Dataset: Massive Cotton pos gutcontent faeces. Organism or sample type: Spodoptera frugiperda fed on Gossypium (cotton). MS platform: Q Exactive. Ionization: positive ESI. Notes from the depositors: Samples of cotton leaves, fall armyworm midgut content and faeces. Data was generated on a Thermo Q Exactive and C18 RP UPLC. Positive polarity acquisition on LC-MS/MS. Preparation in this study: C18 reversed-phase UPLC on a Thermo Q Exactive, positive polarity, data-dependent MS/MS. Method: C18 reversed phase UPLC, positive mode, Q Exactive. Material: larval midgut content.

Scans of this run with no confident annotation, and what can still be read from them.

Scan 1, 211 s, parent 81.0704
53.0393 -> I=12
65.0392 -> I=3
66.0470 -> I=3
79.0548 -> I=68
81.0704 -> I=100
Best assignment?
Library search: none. No confident formula. Precursor loses C2H4 to 53.0393. Small ions: 79.0548 C6H7+, 65.0392 C5H5+, 53.0393 C4H5+.

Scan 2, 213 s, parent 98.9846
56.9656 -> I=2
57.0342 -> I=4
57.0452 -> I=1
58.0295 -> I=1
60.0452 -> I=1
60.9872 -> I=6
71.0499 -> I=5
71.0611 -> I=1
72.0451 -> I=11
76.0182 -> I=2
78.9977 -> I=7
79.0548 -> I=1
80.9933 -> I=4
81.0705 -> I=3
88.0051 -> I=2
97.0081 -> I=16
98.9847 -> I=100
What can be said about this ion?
Best ion formula, uncertain: H4O4P+. May be an in-source fragment.

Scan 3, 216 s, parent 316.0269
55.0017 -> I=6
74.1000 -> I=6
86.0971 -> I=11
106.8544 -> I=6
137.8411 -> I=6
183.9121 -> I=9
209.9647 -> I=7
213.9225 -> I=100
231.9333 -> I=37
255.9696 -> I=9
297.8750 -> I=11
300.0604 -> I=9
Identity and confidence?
Reads as inorganic or metal-containing ion.

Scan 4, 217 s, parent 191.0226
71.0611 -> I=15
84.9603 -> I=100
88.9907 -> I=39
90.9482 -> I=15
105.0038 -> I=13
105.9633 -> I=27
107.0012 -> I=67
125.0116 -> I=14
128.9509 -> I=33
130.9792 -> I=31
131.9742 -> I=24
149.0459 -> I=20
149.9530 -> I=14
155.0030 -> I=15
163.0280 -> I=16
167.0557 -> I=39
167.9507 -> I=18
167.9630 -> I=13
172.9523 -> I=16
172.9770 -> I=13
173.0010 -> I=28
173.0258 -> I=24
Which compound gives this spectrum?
Likely calcium adduct ion: CaC6H10NO2Na+.

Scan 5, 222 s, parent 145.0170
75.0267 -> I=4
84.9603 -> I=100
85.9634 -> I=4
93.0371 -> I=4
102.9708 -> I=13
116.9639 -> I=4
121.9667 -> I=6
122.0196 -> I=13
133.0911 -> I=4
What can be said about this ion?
Reads as inorganic or metal-containing ion.

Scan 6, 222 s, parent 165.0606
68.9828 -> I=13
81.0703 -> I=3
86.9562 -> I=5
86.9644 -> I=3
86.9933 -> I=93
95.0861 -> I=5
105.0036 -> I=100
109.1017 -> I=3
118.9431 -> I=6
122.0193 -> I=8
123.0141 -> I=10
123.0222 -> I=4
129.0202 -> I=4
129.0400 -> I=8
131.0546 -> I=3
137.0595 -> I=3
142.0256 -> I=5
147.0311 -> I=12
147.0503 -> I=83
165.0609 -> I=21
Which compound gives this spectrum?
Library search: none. No confident formula. Precursor loses H2O to 147.0503, C3H6 to 123.0141.

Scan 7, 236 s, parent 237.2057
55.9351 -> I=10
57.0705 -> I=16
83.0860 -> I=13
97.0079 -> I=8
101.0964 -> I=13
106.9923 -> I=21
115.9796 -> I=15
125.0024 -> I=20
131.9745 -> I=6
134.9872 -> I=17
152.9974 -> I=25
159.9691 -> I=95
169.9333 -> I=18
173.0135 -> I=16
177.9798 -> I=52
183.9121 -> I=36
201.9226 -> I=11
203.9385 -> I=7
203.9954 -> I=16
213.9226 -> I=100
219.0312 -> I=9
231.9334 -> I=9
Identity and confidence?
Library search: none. No confident formula.

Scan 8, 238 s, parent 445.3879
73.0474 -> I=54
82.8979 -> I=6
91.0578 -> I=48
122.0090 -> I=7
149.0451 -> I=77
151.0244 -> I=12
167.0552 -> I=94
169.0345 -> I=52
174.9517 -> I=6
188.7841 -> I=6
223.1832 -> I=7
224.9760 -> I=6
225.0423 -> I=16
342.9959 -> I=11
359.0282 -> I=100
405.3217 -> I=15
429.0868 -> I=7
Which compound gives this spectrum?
Reads as siloxane background ion.

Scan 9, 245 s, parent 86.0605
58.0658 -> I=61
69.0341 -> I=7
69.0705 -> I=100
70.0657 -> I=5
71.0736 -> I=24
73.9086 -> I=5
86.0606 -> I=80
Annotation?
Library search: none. No confident formula. Precursor loses CO to 58.0658. Small ions: 70.0657 C4H8N+, 69.0341 C4H5O+, 58.0658 C3H8N+.

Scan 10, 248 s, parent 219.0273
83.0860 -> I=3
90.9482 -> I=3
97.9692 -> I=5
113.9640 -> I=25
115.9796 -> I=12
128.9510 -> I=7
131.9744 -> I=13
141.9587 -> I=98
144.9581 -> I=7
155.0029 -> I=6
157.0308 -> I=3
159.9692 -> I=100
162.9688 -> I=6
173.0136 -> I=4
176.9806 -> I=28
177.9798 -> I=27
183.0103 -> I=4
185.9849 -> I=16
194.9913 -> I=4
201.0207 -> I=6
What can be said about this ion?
Reads as inorganic or metal-containing ion.

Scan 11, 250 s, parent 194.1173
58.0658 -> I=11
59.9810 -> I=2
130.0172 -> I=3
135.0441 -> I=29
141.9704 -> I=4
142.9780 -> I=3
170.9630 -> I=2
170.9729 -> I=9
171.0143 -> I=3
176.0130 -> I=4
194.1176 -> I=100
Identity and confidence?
Best ion formula, uncertain: C11H16NO2+. The call may need more than this one scan.
Peaks:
m/z 58.0658 C3H8N+
m/z 135.0441 C8H7O2+ (loss of C3H9N)
m/z 194.1176 C11H16NO2+ precursor
Structure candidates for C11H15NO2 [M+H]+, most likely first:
Butyl 4-aminobenzoate, CCCCOC(=O)c1ccc(N)cc1: 0.14
pentyl pyridine-4-carboxylate, CCCCCOC(=O)c1ccncc1: 0.03
something else: 0.83

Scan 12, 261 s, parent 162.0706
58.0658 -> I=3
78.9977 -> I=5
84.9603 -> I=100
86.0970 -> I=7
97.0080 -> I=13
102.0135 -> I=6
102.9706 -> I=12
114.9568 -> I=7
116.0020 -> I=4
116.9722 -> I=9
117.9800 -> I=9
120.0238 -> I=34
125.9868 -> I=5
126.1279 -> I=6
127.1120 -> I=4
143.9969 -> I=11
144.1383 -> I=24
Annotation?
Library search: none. No confident formula. Precursor loses C3H6 to 120.0238. Small ions: 86.0970 C5H12N+.

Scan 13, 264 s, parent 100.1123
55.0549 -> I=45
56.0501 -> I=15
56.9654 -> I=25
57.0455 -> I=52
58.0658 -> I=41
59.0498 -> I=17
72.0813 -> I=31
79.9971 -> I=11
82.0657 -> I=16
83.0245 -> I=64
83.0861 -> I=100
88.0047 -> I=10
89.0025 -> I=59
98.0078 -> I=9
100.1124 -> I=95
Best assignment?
Best ion formula, uncertain: C6H14N+. Another ion of the same compound would help confirm this.

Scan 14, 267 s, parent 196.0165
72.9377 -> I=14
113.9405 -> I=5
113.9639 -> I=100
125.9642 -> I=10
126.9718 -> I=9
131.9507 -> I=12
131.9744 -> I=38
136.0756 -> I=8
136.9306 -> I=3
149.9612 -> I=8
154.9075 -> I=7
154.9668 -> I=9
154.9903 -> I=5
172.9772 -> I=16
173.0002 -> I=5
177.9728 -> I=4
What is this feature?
Reads as inorganic or metal-containing ion.

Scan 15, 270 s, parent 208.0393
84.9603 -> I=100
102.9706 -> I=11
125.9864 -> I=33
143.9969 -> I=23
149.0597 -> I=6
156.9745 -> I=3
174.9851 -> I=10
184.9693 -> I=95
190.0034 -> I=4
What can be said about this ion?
Reads as inorganic or metal-containing ion.

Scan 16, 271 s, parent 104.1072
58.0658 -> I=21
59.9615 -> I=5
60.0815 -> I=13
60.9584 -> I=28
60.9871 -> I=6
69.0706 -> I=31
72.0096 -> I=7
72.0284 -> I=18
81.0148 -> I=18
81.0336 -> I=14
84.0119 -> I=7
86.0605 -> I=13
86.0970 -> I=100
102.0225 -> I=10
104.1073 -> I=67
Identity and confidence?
Best ion formula, uncertain: C5H14NO+.
Peaks:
m/z 58.0658 C3H8N+ (loss of C2H6O)
m/z 60.0815 C3H10N+ (loss of C2H4O)
m/z 69.0706 C5H9+ (loss of H2O + NH3)
m/z 86.0970 C5H12N+ (loss of H2O)
m/z 104.1073 C5H14NO+ precursor

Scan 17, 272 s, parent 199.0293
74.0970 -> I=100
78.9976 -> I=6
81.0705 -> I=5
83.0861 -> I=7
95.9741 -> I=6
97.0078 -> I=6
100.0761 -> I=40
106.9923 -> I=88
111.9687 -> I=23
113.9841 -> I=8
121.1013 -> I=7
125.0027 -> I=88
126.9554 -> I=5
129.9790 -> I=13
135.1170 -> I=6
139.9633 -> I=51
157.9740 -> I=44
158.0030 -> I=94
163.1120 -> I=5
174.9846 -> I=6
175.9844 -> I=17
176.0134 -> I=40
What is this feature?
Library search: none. No confident formula.

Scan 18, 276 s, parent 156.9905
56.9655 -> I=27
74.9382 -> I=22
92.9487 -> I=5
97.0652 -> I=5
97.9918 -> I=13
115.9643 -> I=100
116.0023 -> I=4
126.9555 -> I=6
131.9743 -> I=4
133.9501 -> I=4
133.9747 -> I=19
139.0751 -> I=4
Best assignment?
Reads as inorganic or metal-containing ion.

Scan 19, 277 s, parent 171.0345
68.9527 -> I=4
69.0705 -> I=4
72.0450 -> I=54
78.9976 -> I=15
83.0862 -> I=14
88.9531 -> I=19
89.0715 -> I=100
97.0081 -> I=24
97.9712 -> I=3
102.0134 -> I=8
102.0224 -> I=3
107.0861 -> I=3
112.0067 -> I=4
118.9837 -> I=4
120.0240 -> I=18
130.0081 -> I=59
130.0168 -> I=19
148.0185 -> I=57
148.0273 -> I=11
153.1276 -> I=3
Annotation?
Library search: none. No confident formula.

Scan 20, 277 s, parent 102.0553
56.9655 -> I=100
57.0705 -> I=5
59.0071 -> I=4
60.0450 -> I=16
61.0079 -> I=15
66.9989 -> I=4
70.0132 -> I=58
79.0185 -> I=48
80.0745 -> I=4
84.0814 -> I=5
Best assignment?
Likely formula C4H7NO2 ([M+H]+, ion C4H8NO2+). Some main peaks are unassigned, so the spectrum may be mixed.

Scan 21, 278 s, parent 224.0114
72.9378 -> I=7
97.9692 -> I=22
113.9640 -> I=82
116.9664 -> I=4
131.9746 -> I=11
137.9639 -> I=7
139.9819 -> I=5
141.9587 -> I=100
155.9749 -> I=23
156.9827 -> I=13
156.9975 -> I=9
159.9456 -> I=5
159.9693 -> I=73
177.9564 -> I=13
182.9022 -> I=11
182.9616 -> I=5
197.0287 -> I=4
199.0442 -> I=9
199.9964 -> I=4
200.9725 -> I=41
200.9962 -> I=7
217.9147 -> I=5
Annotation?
Reads as inorganic or metal-containing ion.

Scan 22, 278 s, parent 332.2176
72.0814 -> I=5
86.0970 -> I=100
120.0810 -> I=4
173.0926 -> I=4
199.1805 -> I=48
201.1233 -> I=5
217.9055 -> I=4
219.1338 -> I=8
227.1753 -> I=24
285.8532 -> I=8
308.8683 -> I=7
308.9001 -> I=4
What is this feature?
Likely formula C15H29N3O5 ([M+H]+, ion C15H30N3O5+). Class: Polypeptides.
Peaks:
m/z 72.0814 C4H10N+
m/z 86.0970 C5H12N+
m/z 173.0926 C7H13N2O3+
m/z 199.1805 C11H23N2O+
m/z 201.1233 C9H17N2O3+
m/z 219.1338 C9H19N2O4+
m/z 227.1753 C12H23N2O2+
Structure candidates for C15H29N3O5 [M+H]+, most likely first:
Ile-Ile-Ser, CCC(C)C(N)C(=O)NC(C(=O)NC(CO)C(=O)O)C(C)CC: 0.09
Ile-Leu-Ser, CCC(C)C(N)C(=O)NC(CC(C)C)C(=O)NC(CO)C(=O)O: 0.08
Leu-Ile-Ser, CCC(C)C(NC(=O)C(N)CC(C)C)C(=O)NC(CO)C(=O)O: 0.07
Leu-Leu-Ser, CC(C)CC(N)C(=O)NC(CC(C)C)C(=O)NC(CO)C(=O)O: 0.05
something else: 0.71
